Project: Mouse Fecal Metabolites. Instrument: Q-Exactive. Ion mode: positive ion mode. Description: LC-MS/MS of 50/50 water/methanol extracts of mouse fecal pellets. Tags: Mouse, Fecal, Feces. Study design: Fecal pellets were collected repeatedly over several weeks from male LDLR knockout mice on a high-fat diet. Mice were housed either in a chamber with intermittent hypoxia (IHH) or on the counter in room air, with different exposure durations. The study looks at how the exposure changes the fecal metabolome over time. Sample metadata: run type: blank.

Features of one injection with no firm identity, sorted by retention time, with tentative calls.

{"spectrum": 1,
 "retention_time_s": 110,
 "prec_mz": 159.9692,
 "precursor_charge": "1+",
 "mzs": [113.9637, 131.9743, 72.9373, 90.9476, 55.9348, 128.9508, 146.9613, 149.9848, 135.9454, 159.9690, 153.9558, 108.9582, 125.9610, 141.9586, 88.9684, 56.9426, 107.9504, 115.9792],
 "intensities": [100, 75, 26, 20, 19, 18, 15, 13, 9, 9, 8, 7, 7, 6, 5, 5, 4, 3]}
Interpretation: Reads as inorganic or metal-containing ion. Confidence 0.80.

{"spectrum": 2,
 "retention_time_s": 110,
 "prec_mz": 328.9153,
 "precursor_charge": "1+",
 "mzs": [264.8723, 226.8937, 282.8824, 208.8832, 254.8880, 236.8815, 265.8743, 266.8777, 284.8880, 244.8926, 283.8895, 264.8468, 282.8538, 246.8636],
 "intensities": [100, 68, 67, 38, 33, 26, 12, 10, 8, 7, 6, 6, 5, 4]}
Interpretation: Reads as inorganic or metal-containing ion. Confidence 0.80.

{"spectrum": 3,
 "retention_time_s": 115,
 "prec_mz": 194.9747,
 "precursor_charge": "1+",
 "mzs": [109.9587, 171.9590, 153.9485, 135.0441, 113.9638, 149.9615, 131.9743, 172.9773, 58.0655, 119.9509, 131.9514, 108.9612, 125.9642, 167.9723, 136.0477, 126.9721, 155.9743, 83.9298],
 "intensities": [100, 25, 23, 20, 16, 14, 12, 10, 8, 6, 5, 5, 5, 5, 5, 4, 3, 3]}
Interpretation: Reads as inorganic or metal-containing ion. Confidence 0.80.

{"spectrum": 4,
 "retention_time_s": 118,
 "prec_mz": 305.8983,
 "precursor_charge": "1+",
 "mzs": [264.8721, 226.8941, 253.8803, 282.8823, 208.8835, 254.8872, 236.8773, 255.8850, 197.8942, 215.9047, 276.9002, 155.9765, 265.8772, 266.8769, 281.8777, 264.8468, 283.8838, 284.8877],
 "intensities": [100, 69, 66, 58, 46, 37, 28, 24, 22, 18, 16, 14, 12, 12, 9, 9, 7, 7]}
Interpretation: Reads as inorganic or metal-containing ion. Confidence 0.80.

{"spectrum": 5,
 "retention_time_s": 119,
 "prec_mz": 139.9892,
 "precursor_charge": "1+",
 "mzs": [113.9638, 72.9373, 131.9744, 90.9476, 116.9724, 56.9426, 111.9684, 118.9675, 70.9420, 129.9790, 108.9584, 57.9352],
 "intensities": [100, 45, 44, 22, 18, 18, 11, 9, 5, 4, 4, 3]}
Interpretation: Reads as inorganic or metal-containing ion. Confidence 0.80.

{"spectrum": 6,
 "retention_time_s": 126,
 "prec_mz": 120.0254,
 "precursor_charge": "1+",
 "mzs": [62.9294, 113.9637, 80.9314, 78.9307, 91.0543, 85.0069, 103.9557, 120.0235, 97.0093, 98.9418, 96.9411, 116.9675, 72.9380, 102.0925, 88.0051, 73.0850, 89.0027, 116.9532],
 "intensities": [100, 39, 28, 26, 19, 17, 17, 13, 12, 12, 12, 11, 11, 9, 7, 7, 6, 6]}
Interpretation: Reads as inorganic or metal-containing ion. Confidence 0.80.

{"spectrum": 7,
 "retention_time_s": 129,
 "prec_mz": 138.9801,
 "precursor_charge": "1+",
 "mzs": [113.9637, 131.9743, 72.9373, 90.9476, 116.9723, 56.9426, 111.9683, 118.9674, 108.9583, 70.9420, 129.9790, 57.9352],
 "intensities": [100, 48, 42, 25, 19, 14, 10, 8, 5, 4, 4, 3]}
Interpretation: Reads as inorganic or metal-containing ion. Confidence 0.80.

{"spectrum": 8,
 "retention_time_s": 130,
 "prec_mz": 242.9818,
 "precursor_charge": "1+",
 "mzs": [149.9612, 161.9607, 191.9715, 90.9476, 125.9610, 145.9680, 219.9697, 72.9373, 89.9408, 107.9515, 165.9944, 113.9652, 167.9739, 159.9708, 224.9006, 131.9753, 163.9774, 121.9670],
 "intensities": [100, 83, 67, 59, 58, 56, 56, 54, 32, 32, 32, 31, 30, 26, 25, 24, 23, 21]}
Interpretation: Reads as inorganic or metal-containing ion. Confidence 0.80.

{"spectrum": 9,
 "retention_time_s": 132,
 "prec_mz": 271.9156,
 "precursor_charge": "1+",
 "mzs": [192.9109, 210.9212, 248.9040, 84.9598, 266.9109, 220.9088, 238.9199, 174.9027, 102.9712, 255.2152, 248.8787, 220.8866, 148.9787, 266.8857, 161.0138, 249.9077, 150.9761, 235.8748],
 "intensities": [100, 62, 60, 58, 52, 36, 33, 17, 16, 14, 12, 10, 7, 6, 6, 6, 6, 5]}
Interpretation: Reads as inorganic or metal-containing ion. Confidence 0.80.

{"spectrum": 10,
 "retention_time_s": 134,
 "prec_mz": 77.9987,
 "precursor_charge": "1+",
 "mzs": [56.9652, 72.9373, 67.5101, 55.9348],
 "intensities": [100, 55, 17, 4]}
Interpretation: Reads as inorganic or metal-containing ion. Confidence 0.80.

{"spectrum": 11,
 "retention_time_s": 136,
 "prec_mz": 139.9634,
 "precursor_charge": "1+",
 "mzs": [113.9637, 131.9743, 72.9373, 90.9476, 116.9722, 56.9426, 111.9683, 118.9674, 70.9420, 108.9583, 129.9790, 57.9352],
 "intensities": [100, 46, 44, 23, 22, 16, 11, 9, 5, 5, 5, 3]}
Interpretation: Reads as inorganic or metal-containing ion. Confidence 0.80.

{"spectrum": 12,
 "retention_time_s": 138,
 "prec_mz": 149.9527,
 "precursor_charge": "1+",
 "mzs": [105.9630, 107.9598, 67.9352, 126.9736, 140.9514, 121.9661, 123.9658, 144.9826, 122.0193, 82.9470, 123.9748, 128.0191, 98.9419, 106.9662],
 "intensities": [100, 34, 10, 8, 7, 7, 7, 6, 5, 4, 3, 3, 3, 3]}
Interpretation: Reads as inorganic or metal-containing ion. Confidence 0.80.

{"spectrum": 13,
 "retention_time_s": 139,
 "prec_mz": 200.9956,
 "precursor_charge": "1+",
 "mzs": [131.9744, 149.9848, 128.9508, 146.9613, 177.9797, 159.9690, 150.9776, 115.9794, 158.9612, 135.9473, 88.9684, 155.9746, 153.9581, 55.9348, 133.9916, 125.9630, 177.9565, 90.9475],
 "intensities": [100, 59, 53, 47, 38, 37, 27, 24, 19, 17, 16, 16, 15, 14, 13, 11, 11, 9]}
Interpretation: Reads as inorganic or metal-containing ion. Confidence 0.80.

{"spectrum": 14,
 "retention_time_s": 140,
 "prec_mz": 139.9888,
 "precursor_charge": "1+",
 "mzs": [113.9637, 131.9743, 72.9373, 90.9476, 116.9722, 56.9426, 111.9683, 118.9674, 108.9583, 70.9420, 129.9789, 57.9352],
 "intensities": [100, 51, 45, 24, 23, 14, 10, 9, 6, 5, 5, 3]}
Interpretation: Reads as inorganic or metal-containing ion. Confidence 0.80.

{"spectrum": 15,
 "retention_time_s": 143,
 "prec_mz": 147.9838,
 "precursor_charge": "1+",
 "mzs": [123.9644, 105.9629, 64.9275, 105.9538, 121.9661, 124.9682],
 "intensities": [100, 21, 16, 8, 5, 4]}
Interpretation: Reads as inorganic or metal-containing ion. Confidence 0.80.

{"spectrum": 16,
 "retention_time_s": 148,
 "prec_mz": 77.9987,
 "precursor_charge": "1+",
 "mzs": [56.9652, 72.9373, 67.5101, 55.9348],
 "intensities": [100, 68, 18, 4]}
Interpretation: Reads as inorganic or metal-containing ion. Confidence 0.80.

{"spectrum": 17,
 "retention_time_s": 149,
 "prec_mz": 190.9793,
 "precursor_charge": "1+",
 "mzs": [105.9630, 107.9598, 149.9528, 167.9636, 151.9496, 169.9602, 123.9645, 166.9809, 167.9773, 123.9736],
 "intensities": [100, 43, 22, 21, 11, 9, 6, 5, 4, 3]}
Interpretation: Reads as inorganic or metal-containing ion. Confidence 0.80.

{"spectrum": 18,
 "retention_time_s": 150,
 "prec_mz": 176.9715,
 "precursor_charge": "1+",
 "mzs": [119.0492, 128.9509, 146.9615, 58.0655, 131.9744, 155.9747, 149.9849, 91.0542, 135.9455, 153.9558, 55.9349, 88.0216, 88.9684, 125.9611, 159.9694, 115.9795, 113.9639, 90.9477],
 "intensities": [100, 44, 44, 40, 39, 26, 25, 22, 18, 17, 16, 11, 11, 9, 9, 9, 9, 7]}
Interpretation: Reads as inorganic or metal-containing ion. Confidence 0.80.

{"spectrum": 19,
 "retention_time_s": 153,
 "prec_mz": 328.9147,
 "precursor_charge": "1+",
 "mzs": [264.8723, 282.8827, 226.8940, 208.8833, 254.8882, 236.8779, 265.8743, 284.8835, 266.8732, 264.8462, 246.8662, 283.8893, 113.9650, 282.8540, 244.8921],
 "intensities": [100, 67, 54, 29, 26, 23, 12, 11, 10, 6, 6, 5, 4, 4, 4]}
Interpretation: Reads as inorganic or metal-containing ion. Confidence 0.80.

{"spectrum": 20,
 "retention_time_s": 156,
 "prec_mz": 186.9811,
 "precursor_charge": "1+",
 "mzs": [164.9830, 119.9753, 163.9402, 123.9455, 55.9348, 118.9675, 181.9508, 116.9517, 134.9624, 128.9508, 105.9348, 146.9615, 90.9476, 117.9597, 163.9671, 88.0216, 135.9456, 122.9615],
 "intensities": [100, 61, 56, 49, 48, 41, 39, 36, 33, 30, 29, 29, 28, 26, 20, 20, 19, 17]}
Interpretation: Probably not a sample metabolite as such: iron adduct ion, FeC5H6N3Na+. Confidence 0.94.

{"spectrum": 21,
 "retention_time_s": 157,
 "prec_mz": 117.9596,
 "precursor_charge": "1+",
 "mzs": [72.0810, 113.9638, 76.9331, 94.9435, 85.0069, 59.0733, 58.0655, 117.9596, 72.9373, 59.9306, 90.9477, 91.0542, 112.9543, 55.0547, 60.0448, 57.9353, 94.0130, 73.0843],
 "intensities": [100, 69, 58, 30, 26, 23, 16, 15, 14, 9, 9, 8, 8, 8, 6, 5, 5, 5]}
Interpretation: Mass differences fit CH3NO to 72.9373.

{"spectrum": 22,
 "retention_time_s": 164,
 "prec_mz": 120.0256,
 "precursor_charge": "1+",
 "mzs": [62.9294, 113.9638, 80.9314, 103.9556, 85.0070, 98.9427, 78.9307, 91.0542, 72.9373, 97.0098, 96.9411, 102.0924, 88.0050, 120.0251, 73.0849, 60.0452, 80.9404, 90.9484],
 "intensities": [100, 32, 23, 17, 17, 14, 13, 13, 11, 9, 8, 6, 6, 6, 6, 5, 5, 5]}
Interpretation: Reads as inorganic or metal-containing ion. Confidence 0.80.

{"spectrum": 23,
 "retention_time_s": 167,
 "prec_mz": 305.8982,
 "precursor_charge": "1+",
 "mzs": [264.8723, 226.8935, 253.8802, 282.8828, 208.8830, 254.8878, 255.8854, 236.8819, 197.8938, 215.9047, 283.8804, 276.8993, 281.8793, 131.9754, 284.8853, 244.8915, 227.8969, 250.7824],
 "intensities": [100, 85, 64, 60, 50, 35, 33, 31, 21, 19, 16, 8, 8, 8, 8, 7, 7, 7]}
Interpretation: Reads as inorganic or metal-containing ion. Confidence 0.80.

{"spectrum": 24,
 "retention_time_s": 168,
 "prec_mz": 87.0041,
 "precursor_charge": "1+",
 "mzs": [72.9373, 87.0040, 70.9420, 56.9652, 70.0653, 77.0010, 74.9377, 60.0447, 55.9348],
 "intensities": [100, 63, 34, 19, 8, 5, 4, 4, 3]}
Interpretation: Reads as inorganic or metal-containing ion. Confidence 0.80.

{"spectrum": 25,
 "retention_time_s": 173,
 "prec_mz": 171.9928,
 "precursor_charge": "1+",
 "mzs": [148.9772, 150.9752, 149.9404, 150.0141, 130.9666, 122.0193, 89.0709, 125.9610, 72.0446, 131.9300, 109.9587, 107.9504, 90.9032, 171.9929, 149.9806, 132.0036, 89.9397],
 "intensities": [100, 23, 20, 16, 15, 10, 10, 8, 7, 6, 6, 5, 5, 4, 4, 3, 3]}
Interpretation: Not annotated.
